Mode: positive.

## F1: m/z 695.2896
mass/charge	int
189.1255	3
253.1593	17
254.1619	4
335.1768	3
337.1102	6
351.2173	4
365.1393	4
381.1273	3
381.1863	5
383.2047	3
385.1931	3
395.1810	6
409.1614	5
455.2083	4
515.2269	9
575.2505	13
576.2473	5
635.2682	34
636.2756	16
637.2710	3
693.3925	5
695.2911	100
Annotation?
Likely formula C32H48O15 ([M+Na]+, ion C32H48NaO15+). This scan alone may not settle the call. Estimated probability 0.75. Eluted at 5.5 min.
Annotated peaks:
  395.1810 C22H28NaO5+
  409.1614 C22H26NaO6+
  515.2269 C26H36NaO9+
  635.2682 C30H44NaO13+
  695.2911 C32H48NaO15+ (precursor)

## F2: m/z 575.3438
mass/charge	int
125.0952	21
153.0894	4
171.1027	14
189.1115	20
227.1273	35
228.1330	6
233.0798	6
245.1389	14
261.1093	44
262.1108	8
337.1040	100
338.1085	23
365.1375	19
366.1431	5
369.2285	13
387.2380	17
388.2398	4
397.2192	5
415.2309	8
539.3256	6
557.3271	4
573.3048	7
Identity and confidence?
Tentative composition C29H51O11+. Much of the strong signal is not assigned to this ion. Eluted at 5.7 min.

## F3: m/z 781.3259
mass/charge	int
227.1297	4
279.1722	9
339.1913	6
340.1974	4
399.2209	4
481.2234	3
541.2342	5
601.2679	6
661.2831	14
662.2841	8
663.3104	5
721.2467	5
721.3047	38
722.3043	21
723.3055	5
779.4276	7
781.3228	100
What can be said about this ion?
Likely formula C36H54O17 ([M+Na]+, ion C36H54NaO17+). Estimated probability 0.84. Eluted at 5.7 min.
Annotated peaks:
  227.1297 C12H19O4+
  339.1913 C20H28NaO3+
  721.3047 C34H50NaO15+
  781.3228 C36H54NaO17+ (precursor)

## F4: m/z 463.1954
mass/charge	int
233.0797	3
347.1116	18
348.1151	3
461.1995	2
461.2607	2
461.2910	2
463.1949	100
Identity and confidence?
Likely formula C22H32O9 ([M+Na]+, ion C22H32NaO9+). Estimated probability 0.86. Eluted at 5.3 min.
Annotated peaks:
  347.1116 C16H20NaO7+
  463.1949 C22H32NaO9+ (precursor)

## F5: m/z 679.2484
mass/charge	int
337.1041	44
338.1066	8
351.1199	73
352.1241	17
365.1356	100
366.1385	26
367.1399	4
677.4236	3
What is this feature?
Tentative composition C38H40NaO10+. Estimated probability 0.60. Eluted at 6.3 min.

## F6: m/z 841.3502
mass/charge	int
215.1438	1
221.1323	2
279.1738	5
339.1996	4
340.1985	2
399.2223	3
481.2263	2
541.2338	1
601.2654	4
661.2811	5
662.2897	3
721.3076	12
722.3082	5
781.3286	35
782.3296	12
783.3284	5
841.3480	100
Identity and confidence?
Precursor loses C2H4O2 to 781.3286, C6H12O6 to 661.2811. Formula: undetermined. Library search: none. Eluted at 5.6 min.

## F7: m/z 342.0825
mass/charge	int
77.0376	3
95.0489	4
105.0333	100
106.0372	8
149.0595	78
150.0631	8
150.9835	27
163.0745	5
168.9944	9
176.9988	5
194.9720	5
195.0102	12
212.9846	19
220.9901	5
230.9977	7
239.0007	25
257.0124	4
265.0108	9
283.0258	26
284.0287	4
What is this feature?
Probably not a sample metabolite as such: calcium adduct ion, CaC17H19N2OCl+. Estimated probability 0.55. Eluted at 5.9 min.

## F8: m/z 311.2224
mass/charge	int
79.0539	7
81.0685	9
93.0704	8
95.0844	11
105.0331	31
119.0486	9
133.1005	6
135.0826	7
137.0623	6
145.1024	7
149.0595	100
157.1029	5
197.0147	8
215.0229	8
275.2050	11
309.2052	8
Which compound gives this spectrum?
Tentative composition C18H31O4+. Estimated probability 0.82. Eluted at 5.4 min.
Annotated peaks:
  79.0539 C6H7+
  81.0685 C6H9+
  93.0704 C7H9+
  95.0844 C7H11+
  105.0331 C7H5O+
  119.0486 C8H7O+
  133.1005 C10H13+
  145.1024 C11H13+
  149.0595 C9H9O2+
  157.1029 C12H13+

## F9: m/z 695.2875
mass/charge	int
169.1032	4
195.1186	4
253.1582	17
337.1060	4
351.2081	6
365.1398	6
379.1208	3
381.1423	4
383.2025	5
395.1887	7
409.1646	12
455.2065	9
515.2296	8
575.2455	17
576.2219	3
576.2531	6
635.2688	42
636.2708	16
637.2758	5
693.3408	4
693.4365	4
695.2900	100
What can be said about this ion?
Tentative composition C32H48NaO15+. Estimated probability 0.58. Eluted at 5.5 min.
Annotated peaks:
  169.1032 C13H13+
  195.1186 C15H15+
  383.2025 C18H32NaO7+
  635.2688 C30H44NaO13+
  695.2900 C32H48NaO15+ (precursor)

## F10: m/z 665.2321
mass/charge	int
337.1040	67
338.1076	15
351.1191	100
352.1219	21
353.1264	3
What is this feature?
Tentative formulas, best first: C28H41O18+ (score 0.22, explains 96%). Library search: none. Eluted at 6.3 min.

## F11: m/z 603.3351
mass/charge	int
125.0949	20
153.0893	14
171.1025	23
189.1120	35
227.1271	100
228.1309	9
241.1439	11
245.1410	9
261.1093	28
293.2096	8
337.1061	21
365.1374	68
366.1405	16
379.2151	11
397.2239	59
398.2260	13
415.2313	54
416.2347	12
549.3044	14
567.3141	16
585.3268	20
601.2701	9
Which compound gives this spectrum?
Tentative composition C30H51O12+. Eluted at 5.8 min.
Annotated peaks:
  125.0949 C8H13O+
  171.1025 C9H15O3+
  189.1120 C9H17O4+
  227.1271 C12H19O4+
  241.1439 C13H21O4+
  245.1410 C12H21O5+
  293.2096 C18H29O3+
  379.2151 C21H31O6+
  397.2239 C21H33O7+
  415.2313 C21H35O8+
  549.3044 C30H45O9+
  567.3141 C30H47O10+
  585.3268 C30H49O11+

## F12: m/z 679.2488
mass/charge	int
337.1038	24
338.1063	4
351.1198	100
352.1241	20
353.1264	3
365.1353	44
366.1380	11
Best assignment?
Tentative composition C38H40NaO10+. Estimated probability 0.60. Eluted at 6.3 min.

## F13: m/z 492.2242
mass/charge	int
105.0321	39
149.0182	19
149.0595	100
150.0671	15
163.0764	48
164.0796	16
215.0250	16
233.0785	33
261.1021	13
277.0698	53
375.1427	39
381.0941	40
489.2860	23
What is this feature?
Likely formula C25H30O9 ([M+NH4]+, ion C25H34NO9+). Likely class: Benzene and substituted derivatives. Another ion of the same compound would help confirm this. Estimated probability 0.85. Eluted at 5.7 min.
Annotated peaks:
  105.0321 C7H5O+
  149.0595 C9H9O2+
  163.0764 C10H11O2+
  233.0785 C13H13O4+
  277.0698 C14H13O6+
  375.1427 C20H23O7+

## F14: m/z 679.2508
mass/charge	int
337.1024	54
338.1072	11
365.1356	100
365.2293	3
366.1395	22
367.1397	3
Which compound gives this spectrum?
Likely formula C19H20O5 ([2M+Na]+, ion C38H40NaO10+). Another ion of the same compound would help confirm this. Estimated probability 0.74. Eluted at 6.2 min.

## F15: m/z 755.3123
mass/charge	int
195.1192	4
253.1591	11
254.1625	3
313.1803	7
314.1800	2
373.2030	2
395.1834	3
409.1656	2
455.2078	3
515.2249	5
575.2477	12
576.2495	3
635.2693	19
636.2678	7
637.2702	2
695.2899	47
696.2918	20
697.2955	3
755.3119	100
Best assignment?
Precursor loses C2H4O2 to 695.2899, C6H12O6 to 575.2477. Formula: undetermined. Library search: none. Eluted at 5.5 min.

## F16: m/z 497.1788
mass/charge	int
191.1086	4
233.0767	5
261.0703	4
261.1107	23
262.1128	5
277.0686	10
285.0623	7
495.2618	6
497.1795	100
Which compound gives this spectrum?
Likely formula C25H30O9 ([M+Na]+, ion C25H30NaO9+). This scan alone may not settle the call. Estimated probability 0.87. Eluted at 5.5 min.
Annotated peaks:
  191.1086 C12H15O2+
  233.0767 C11H14NaO4+
  285.0623 C12H13O8+
  497.1795 C25H30NaO9+ (precursor)

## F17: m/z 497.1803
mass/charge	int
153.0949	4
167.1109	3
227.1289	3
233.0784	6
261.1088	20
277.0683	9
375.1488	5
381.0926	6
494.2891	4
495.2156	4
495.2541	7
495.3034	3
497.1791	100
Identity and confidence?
Tentative composition C25H30NaO9+. Estimated probability 0.62. Eluted at 5.5 min.
Annotated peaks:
  227.1289 C12H19O4+
  233.0784 C11H14NaO4+
  261.1088 C13H18NaO4+
  375.1488 C20H23O7+
  381.0926 C19H18NaO7+
  497.1791 C25H30NaO9+ (precursor)

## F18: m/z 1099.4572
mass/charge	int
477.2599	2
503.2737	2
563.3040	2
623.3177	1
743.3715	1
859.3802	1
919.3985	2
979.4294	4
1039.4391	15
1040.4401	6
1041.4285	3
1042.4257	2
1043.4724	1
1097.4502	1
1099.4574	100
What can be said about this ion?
Precursor loses C2H4O2 to 1039.4391, C6H12O6 to 919.3985. Formula: undetermined. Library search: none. Eluted at 6.2 min.

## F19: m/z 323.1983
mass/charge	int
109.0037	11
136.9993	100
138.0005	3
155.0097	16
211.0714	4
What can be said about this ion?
Likely butyl 3-dibutoxyphosphorylpropanoate, CCCCOC(=O)CCP(=O)(OCCCC)OCCCC (C15H31O5P, [M+H]+). Estimated probability 0.72. Eluted at 6.4 min.
Candidates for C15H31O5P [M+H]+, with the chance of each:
  0.72 butyl 3-dibutoxyphosphorylpropanoate, CCCCOC(=O)CCP(=O)(OCCCC)OCCCC
  0.28 none of these
Annotated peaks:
  109.0037 C2H6O3P+
  136.9993 C3H6O4P+
  155.0097 C3H8O5P+

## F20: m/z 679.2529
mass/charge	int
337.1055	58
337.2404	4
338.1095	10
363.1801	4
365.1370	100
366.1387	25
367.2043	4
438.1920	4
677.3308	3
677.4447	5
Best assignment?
Tentative formulas, best first: C40H39O10+ (score 0.16, explains 88%). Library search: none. Eluted at 5.7 min.

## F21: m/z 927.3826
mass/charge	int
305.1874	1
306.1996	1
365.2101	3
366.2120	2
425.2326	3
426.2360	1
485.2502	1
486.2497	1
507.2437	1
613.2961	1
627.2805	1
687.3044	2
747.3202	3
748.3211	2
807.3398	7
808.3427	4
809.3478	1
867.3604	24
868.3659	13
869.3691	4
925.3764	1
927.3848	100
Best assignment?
Precursor loses C2H4O2 to 867.3604, C6H12O6 to 747.3202. Formula: undetermined. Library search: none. Eluted at 5.8 min.

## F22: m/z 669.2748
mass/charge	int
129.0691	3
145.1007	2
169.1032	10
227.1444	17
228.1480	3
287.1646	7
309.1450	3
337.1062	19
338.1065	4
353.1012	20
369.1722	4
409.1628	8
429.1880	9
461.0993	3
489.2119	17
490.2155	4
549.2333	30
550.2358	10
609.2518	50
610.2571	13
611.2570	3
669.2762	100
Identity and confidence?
Tentative composition C30H46NaO15+. Estimated probability 0.69. Eluted at 5.3 min.
Annotated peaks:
  169.1032 C13H13+
  227.1444 C16H19O+
  309.1450 C18H22NaO3+
  429.1880 C22H30NaO7+
  489.2119 C24H34NaO9+
  609.2518 C28H42NaO13+
  669.2762 C30H46NaO15+ (precursor)

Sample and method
Sample origin: Homo sapiens
Acquired on: maXis
Preparation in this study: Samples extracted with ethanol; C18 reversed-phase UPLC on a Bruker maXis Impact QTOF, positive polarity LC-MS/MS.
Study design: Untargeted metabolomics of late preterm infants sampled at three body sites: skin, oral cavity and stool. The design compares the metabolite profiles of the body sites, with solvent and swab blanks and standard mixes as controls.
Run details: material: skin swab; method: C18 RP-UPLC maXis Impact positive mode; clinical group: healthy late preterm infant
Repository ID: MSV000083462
